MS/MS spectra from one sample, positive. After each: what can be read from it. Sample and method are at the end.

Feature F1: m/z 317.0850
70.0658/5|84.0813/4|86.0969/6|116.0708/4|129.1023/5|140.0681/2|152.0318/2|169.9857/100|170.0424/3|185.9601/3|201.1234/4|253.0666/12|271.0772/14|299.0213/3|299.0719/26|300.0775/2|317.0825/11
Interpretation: Low-mass fragments fit 86.0969 C5H12N+. Observed at 0.8 min.

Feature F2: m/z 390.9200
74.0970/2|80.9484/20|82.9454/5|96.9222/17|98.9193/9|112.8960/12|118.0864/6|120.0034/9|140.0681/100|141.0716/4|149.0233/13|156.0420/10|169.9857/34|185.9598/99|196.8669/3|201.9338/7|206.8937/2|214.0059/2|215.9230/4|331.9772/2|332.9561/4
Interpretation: Likely inorganic or metal-containing ion. (p = 0.80). Observed at 0.6 min.

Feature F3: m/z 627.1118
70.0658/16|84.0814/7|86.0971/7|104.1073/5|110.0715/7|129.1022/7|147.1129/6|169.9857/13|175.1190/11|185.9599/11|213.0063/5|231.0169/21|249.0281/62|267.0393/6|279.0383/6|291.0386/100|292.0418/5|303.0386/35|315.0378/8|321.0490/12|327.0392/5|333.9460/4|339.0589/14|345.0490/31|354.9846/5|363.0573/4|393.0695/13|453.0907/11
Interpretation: Low-mass fragments fit 147.1129 C6H15N2O2+, 110.0715 C5H8N3+, 104.1073 C5H14NO+, 86.0971 C5H12N+, 84.0814 C5H10N+, 70.0658 C4H8N+. Often a marker: 70.0658 (proline immonium); isomers are possible. Observed at 0.8 min.

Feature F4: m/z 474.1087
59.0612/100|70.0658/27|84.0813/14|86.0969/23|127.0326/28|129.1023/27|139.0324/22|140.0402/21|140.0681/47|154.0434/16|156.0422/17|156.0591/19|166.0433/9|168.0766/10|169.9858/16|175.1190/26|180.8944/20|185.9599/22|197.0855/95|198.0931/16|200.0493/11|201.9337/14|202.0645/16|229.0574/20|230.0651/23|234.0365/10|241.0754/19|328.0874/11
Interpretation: Low-mass fragments fit 168.0766 C7H10N3O2+, 129.1023 C6H13N2O+, 86.0969 C5H12N+, 84.0813 C5H10N+, 70.0658 C4H8N+, 59.0612 C2H7N2+. Often a marker: 86.0969 (leucine or isoleucine immonium), 70.0658 (proline immonium); isomers are possible. Observed at 0.8 min.

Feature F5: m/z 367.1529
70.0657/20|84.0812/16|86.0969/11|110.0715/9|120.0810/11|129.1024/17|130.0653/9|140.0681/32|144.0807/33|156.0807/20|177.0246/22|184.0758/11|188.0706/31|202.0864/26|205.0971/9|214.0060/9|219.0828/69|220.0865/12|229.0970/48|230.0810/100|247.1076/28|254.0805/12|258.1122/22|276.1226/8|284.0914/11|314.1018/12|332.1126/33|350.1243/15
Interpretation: Low-mass fragments fit 156.0807 C11H10N+, 144.0807 C10H10N+, 130.0653 C9H8N+, 129.1024 C6H13N2O+, 120.0810 C8H10N+, 110.0715 C5H8N3+, 86.0969 C5H12N+, 84.0812 C5H10N+, 70.0657 C4H8N+. Often a marker: 84.0812 (lysine or pipecolate immonium), 70.0657 (proline immonium); isomers are possible. Observed at 0.8 min.

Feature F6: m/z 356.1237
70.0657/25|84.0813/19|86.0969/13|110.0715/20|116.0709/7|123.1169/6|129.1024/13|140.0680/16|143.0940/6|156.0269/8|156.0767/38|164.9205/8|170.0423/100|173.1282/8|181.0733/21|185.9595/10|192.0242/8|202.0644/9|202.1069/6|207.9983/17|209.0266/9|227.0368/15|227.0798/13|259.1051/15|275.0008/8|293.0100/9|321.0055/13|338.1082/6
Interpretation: Low-mass fragments fit 156.0767 C6H10N3O2+, 129.1024 C6H13N2O+, 123.1169 C9H15+, 116.0709 C5H10NO2+, 110.0715 C5H8N3+, 86.0969 C5H12N+, 84.0813 C5H10N+, 70.0657 C4H8N+. Often a marker: 110.0715 (histidine immonium), 84.0813 (lysine or pipecolate immonium), 70.0657 (proline immonium); isomers are possible. Observed at 0.8 min.

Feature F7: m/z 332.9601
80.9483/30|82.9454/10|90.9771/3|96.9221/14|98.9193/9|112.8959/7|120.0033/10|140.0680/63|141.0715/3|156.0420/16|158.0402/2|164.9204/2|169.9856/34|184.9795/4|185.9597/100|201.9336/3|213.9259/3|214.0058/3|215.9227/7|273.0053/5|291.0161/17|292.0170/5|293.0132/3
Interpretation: Likely inorganic or metal-containing ion. A better scan would help confirm this. (p = 0.70). Observed at 0.6 min.

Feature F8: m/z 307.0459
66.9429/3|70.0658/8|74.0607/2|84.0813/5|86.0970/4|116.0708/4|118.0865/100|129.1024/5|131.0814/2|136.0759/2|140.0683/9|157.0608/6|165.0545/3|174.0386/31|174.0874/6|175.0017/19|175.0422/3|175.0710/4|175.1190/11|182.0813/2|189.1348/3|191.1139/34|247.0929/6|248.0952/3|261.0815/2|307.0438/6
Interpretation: Low-mass fragments fit 174.0874 C6H12N3O3+, 157.0608 C6H9N2O3+, 70.0658 C4H8N+. Observed at 0.8 min.

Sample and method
Organism: Bathymodiolus azoricus
Instrument: Q Exactive
Preparation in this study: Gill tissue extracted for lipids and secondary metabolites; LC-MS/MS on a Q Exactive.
Sample: material: gill tissue
Dataset: Bathymodiolus comp
Accession: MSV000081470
